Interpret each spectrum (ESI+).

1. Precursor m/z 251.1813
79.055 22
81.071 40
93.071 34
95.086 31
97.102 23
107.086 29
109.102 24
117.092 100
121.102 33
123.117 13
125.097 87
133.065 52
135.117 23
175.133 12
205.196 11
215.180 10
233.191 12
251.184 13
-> Fragments with one fitting formula: 135.117 C10H15+, 123.117 C9H15+, 121.102 C9H13+, 107.086 C8H11+, 95.086 C7H11+, 93.071 C7H9+, 81.071 C6H9+, 79.055 C6H7+. No formula scored well. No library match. Observed at 0.8 min.

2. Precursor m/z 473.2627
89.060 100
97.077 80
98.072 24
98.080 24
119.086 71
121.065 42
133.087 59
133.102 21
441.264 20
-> Fragments with one fitting formula: 133.102 C10H13+, 133.087 C6H13O3+, 119.086 C9H11+, 98.072 C4H8N3+, 97.077 C5H9N2+, 89.060 C4H9O2+. Possible markers: 133.087 (polyethylene glycol unit), 89.060 (polyethylene glycol unit). No formula scored well. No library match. Observed at 0.8 min.

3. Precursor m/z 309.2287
99.081 7 C6H11O+
109.101 3
115.076 5 C6H11O2+
117.091 100 C6H13O2+
175.134 18 C9H19O3+
209.114 11
233.175 4
-> Ion formula probably C15H33O6+. A better scan would help confirm this. Confidence 0.65. Observed at 0.8 min.

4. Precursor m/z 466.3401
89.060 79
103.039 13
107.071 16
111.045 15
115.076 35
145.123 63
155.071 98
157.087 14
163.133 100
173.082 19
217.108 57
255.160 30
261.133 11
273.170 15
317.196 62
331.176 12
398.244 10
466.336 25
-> Fragments with one fitting formula: 173.082 C8H13O4+, 163.133 C8H19O3+, 157.087 C8H13O3+, 155.071 C8H11O3+, 145.123 C8H17O2+, 115.076 C6H11O2+, 111.045 C6H7O2+, 107.071 C4H11O3+, 103.039 C4H7O3+, 89.060 C4H9O2+. Possible markers: 89.060 (polyethylene glycol unit). No formula scored well. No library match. Observed at 0.8 min.

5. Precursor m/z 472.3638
89.060 38
93.071 5 C7H9+
121.065 34 C8H9O+
122.069 3
133.086 32
147.081 4 C10H11O+
165.091 27 C10H13O2+
177.112 6
209.117 12 C12H17O3+
233.190 7 C16H25O+
277.216 10
278.220 3
315.181 100 C16H27O6+
427.306 41
472.365 79 C26H50NO6+ (precursor)
-> [M+NH4]+ of C26H46O6; a weak lead is CCOCCOCCOCCOCCOCCOc1ccc(C(C)(C)CC(C)(C)C)cc1 or something close to it. Class: Benzene and substituted derivatives. Confidence 0.50. Observed at 0.9 min.
Candidates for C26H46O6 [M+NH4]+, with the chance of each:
- CCOCCOCCOCCOCCOCCOc1ccc(C(C)(C)CC(C)(C)C)cc1 (12%)
- CCCCCCCC(C)(C)c1ccc(OCCOCCOCCOCCOCCO)cc1 (in silico) (3%)
- other (85%)

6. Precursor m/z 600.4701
87.045 8 C4H7O2+
89.060 100 C4H9O2+
101.097 19 C6H13O+
117.092 51 C6H13O2+
120.939 5
133.086 70 C6H13O3+
159.139 19 C9H19O2+
175.134 16 C9H19O3+
177.113 17 C8H17O4+
233.175 14 C12H25O4+
414.005 6
415.255 19 C18H39O10+
-> Likely Polidocanol, CCCCCCCCCCCCOCCOCCOCCOCCOCCOCCOCCOCCOCCO or a close isomer (C30H62O10, [M+NH4]+). Confidence 0.79. Observed at 1.0 min.
Candidates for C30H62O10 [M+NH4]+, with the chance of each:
- Polidocanol, CCCCCCCCCCCCOCCOCCOCCOCCOCCOCCOCCOCCOCCO (79%)
- other (21%)

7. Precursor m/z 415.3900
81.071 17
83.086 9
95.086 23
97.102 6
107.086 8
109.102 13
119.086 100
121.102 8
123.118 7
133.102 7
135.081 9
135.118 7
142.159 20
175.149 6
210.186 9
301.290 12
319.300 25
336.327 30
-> Formula candidates: C24H51N2O3+ (score 0.71, explains 93%). Top candidate: [M+H]+ of C24H50N2O3. Under C24H51N2O3+: fragments: 336.327 C22H42NO+, 301.290 C22H37+, 210.186 C13H24NO+, 175.149 C13H19+, 142.159 C9H20N+, 135.118 C10H15+, 135.081 C9H11O+, 133.102 C10H13+, 123.118 C9H15+, 121.102 C9H13+, 119.086 C9H11+, 109.102 C8H13+, 107.086 C8H11+, 97.102 C7H13+, 95.086 C7H11+, 83.086 C6H11+, 81.071 C6H9+. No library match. Observed at 1.0 min.

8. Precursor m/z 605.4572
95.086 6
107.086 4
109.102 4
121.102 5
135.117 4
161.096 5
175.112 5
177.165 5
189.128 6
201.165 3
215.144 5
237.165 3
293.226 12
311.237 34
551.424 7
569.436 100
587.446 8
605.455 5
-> Composition C40H61O4+; not identified further. Observed at 10.4 min.

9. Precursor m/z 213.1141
81.046 7 C4H5N2+
91.030 16 C5H3N2+
105.045 10 C6H5N2+
107.061 12 C6H7N2+
122.072 22 C6H8N3+ (loss of C6H5N)
132.056 65 C7H6N3+ (loss of C5H7N)
133.064 8
134.071 15 C7H8N3+ (loss of C5H5N)
146.071 29 C8H8N3+ (loss of C4H5N)
148.087 8 C8H10N3+ (loss of C4H3N)
159.067 7 C8H7N4+ (loss of C4H6)
160.087 9 C9H10N3+ (loss of C3H3N)
161.082 8 C8H9N4+ (loss of C4H4)
172.087 11 C10H10N3+ (loss of C2H3N)
173.082 100 C9H9N4+ (loss of C3H4)
174.090 35 C9H10N4+•
187.098 35 C10H11N4+ (loss of C2H2)
197.083 11 C11H9N4+ (loss of CH4)
-> Ion formula probably C12H13N4+. Another ion of the same compound would help confirm this. Confidence 0.57. Observed at 12.1 min.

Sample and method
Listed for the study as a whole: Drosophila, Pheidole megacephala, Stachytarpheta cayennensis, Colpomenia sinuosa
Mass spectrometer: Q Exactive
Preparation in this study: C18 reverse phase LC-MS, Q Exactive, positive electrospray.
Latitude and longitude as deposited: 21.63 N, 158.05 W
Method: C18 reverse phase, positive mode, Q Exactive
Extract: methanol-water (7:3)
Dataset: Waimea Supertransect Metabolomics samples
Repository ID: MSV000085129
